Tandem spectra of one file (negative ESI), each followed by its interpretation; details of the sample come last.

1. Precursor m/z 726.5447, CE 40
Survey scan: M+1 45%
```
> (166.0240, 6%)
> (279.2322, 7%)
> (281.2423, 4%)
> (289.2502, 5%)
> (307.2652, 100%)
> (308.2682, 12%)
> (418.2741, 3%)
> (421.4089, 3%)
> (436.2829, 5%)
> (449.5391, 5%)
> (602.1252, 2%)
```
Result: Composition C41H77NO7P-; not identified further. A better scan would help confirm this. tR 14.1 min.

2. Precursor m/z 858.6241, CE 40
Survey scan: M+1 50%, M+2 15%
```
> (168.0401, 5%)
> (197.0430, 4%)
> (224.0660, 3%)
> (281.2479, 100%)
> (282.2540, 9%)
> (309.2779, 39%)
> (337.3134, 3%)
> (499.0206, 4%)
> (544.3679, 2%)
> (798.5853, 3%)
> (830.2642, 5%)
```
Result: Ion C47H89NO10P-, likely [M+HCOO]- of C46H88NO8P; structure open. Class: Glycerophospholipids. A better scan would help confirm this. tR 14.2 min.
Peak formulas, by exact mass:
  281.2479 C18H33O2-
  309.2779 C20H37O2-

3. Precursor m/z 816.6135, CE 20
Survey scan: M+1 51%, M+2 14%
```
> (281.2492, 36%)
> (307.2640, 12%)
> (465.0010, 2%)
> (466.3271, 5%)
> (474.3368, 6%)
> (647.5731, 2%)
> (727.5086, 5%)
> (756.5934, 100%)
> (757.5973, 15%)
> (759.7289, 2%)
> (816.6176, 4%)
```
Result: Composition C45H87NO9P-; not identified further. A better scan would help confirm this. tR 14.2 min.

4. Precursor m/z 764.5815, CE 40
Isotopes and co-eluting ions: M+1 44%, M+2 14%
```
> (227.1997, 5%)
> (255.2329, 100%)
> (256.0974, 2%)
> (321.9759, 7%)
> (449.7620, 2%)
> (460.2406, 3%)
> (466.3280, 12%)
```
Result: Ion C41H83NO9P-, likely [M+HCOO]- of C40H82NO7P; structure open. Class: Glycerophospholipids. tR 14.2 min.
Peak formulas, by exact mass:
  255.2329 C16H31O2-
  466.3280 C23H49NO6P-

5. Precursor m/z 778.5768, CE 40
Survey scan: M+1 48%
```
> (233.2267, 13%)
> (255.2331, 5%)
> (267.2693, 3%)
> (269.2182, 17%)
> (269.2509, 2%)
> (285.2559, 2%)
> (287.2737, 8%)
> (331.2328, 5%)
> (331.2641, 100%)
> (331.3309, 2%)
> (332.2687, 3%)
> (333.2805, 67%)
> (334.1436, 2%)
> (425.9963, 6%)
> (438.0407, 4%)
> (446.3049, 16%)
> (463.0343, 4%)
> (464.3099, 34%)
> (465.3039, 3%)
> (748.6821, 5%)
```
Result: Tentative composition C45H81NO7P-. tR 14.3 min.

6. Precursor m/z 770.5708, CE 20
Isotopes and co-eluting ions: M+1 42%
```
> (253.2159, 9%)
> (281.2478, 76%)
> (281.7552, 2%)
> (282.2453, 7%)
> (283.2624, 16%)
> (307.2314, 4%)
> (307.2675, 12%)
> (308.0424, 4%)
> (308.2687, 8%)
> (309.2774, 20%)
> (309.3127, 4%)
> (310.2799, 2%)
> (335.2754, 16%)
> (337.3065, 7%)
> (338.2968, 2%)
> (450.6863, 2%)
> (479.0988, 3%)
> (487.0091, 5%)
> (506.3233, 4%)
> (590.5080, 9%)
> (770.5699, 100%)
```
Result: Formula: undetermined. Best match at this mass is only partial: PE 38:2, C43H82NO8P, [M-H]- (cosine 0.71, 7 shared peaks). tR 14.3 min.

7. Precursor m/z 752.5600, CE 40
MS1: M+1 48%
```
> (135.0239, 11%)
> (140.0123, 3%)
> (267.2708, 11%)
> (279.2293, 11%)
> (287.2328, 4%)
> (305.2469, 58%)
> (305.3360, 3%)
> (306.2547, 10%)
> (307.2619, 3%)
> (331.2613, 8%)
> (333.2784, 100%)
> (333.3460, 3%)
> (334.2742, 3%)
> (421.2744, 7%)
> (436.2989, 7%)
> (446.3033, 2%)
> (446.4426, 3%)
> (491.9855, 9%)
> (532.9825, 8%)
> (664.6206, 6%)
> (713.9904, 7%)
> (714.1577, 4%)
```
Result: Ion C43H79NO7P-, likely [M-H]- of C43H80NO7P; structure open. Class: Glycerophospholipids. tR 14.3 min.
Peak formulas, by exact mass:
  305.2469 C20H33O2-
  333.2784 C22H37O2-

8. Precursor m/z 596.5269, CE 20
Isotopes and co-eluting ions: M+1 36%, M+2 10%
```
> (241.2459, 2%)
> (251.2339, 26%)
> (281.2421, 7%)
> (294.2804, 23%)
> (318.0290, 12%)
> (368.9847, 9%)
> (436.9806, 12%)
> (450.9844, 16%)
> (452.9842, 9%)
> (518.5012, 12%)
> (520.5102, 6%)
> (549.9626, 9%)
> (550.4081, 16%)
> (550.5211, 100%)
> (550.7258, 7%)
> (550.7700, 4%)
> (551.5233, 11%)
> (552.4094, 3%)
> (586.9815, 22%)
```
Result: Composition C36H70NO5-; not identified further. tR 14.4 min.

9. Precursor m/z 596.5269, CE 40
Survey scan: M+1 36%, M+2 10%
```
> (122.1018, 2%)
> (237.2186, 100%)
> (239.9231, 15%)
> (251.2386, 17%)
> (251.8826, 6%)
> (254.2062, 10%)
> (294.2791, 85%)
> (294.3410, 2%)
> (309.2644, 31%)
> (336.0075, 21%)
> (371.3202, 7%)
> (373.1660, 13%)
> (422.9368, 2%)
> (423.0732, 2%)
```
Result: Composition C36H70NO5-; not identified further. tR 14.4 min.

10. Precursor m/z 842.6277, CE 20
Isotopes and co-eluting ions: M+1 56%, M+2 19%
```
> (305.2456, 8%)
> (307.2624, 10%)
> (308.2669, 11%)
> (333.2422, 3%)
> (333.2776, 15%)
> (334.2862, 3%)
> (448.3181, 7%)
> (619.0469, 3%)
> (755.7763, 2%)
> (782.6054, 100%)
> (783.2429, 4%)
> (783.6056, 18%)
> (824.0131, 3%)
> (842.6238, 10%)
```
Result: A weak lead: PE O-40:3, C45H86NO7P, [M+CH3COO]-. tR 14.4 min.
Peak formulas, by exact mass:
  307.2624 C20H35O2-
  448.3181 C23H47NO5P-
  782.6054 C45H85NO7P- loss of C2H4O2
  842.6238 precursor

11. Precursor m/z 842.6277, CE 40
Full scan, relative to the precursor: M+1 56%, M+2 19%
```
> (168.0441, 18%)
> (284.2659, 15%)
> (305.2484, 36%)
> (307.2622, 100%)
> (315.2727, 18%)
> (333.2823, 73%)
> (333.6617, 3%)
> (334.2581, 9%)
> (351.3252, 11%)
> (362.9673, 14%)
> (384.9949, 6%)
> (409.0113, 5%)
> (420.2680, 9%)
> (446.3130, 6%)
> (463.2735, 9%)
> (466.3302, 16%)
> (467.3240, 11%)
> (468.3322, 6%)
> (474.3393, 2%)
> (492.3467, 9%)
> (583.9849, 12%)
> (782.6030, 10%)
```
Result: Likely the lipid PC O-38:3 (C46H88NO7P, [M+HCOO]-). tR 14.4 min.
Peak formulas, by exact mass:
  168.0441 C11H6NO-
  305.2484 C20H33O2-
  307.2622 C20H35O2-
  334.2581 C17H36NO5-
  351.3252 C23H43O2-
  420.2680 C31H34N-
  466.3302 C23H49NO6P-
  467.3240 C26H45NO6-•
  468.3322 C26H46NO6-
  782.6030 C45H85NO7P- loss of C2H4O2

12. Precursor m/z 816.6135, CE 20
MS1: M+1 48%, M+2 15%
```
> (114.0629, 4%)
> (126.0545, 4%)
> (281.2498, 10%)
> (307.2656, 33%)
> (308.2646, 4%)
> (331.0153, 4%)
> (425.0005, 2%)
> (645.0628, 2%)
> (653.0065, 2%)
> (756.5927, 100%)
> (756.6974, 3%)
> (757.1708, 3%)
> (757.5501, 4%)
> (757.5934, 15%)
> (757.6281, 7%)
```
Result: Composition C45H87NO9P-; not identified further. A better scan would help confirm this. tR 14.4 min.

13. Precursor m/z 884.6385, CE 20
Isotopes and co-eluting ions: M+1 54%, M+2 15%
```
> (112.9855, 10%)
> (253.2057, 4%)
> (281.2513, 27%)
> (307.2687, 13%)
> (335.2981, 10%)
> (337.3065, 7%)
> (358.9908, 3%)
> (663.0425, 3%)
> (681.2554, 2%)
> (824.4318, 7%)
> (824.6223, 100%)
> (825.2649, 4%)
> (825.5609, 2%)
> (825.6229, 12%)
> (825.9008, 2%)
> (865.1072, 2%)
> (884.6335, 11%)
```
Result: Composition C49H91NO10P-; not identified further. tR 14.4 min.

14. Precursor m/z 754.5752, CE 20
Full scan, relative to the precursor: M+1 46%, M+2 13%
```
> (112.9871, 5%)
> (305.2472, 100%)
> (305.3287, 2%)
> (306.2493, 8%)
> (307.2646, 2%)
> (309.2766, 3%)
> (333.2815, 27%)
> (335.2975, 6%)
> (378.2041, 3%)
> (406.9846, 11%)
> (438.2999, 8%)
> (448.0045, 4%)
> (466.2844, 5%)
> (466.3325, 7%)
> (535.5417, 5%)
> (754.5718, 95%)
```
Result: Formula: undetermined. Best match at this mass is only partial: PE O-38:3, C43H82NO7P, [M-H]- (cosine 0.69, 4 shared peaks). tR 14.5 min.

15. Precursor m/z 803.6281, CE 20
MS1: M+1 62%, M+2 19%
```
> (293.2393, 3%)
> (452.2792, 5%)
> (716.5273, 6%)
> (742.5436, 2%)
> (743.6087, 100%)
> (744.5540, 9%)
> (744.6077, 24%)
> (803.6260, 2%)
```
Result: Composition C44H88N2O8P-; not identified further. A better scan would help confirm this. tR 14.5 min.

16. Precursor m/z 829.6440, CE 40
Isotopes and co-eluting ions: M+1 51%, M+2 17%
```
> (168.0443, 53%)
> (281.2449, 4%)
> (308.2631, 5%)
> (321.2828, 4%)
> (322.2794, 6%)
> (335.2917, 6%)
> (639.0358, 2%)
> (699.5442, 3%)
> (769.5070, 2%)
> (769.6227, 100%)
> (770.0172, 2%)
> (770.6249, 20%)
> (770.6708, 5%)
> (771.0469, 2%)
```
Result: Likely the lipid SM 40:2;O2 (C45H89N2O6P, [M+HCOO]-). tR 14.5 min.
Peak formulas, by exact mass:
  168.0443 C11H6NO-
  335.2917 C17H39N2O4-
  769.6227 C44H86N2O6P- loss of C2H4O2

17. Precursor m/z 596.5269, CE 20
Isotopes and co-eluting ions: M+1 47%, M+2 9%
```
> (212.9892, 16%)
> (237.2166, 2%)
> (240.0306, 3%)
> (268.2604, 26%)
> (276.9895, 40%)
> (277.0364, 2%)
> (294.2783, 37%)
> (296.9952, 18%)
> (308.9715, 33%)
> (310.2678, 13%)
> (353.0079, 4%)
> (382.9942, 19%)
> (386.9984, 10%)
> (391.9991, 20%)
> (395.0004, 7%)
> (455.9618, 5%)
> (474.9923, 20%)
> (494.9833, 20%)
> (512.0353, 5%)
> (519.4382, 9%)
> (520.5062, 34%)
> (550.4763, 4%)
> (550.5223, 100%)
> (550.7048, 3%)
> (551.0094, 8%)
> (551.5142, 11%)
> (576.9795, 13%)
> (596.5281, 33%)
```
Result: Composition C36H70NO5-; not identified further. Some main peaks are unassigned, so the spectrum may be mixed. tR 14.6 min.

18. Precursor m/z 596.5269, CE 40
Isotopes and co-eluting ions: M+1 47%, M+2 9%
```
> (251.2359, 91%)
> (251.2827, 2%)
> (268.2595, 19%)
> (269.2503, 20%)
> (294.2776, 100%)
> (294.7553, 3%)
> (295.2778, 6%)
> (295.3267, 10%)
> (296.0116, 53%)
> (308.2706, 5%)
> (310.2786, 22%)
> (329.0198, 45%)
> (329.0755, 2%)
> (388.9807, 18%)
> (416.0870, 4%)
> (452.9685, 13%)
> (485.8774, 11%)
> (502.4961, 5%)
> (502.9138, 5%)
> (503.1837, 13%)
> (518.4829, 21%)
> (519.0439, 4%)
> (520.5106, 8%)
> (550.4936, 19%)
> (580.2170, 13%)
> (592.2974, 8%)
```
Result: Composition C36H70NO5-; not identified further. A better scan would help confirm this. tR 14.6 min.

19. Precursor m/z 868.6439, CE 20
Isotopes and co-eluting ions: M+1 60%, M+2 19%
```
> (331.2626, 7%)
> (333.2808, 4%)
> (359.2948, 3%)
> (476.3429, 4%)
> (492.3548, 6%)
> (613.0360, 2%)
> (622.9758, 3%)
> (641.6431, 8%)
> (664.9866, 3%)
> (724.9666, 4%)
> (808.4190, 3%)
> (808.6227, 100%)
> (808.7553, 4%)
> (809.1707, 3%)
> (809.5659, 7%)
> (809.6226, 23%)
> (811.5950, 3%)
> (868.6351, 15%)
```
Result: A weak lead: PE O-42:4, C47H88NO7P, [M+CH3COO]-. tR 14.6 min.
Peak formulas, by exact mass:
  331.2626 C22H35O2-
  641.6431 C41H85O4-
  808.6227 C47H87NO7P- loss of C2H4O2
  809.5659 C46H82O9P- loss of C3H9N
  868.6351 precursor

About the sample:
Instrument: Agilent 6560 Ion Mobility
Method: negative mode, DDA, reversed phase lipidomics
Run type: pooled QC
Sample: material: Kidney; chromatography: Reversed phase; Thermo Hypersil GOLD aQ (100 x 2.1mm,1.9um)
Project: Hypertonic stress promotes intracellular lipid accumulation via glutamine anaplerosis
Repository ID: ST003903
